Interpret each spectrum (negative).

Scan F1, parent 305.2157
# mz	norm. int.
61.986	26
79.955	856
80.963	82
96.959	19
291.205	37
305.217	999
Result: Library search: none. Ranked ion formulas (unconfirmed): C16H33O3S- 0.68. If right, neutral C16H34O3S, [M-H]-.

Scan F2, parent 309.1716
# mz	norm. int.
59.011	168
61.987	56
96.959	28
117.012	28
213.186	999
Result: Best ion formula, uncertain: C17H25O5-.

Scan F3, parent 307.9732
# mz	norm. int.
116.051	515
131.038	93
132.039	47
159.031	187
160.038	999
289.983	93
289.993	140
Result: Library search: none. Ranked ion formulas (unconfirmed): C13H8BrFNO2- 0.62. If right, neutral C13H9BrFNO2, [M-H]-.

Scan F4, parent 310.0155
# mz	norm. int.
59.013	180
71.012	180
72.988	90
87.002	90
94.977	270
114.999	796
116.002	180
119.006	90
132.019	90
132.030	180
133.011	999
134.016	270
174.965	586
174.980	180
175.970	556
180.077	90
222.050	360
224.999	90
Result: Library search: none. No confident formula. By mass alone: 71.012 C3H3O2-, 59.013 C2H3O2-.

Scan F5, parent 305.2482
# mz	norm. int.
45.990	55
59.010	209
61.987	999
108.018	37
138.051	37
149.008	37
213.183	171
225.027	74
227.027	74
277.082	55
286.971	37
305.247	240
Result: Best ion formula, uncertain: C20H33O2-. Much of the strong signal is not assigned to this ion.

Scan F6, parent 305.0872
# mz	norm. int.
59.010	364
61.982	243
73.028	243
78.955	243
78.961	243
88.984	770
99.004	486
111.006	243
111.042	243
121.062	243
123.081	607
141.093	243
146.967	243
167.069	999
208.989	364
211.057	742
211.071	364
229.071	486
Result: Best ion formula, uncertain: C12H17O9-. Much of the strong signal is not assigned to this ion.

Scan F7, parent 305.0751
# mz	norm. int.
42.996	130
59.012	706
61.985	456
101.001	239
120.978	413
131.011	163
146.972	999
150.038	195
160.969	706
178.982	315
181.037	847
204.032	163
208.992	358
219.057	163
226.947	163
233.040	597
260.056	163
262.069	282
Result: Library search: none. No confident formula. By mass alone: 59.012 C2H3O2-.

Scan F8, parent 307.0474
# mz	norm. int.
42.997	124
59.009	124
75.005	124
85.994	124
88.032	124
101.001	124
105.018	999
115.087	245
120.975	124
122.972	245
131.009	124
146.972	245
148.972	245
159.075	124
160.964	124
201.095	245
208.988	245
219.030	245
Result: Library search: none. No confident formula. By mass alone: 105.018 C3H5O4-.
